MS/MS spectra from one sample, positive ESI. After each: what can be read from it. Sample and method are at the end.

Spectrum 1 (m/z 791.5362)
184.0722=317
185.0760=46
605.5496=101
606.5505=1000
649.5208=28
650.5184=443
Best ion formula, uncertain: C45H77NO8P+. What was isolated is the M+1 isotope of that ion. Retention time: 6.4 min.

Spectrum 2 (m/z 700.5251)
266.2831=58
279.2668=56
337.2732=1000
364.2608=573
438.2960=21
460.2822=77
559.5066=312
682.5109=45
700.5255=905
Tentatively the lipid PE O-34:3 (C39H74NO7P, [M+H]+). Retention time: 6.7 min.
Fragment ions: 266.2831 C18H36N+; 279.2668 C19H35O+; 337.2732 C21H37O3+; 460.2822 C23H43NO6P+; 559.5066 C37H67O3+; 700.5255 C39H75NO7P+ precursor

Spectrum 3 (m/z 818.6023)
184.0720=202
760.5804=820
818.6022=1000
Best ion formula, uncertain: C48H85NO7P+. This scan alone may not settle the call. Retention time: 6.7 min.

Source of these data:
Organism: Homo sapiens
Material: plasma
Dataset: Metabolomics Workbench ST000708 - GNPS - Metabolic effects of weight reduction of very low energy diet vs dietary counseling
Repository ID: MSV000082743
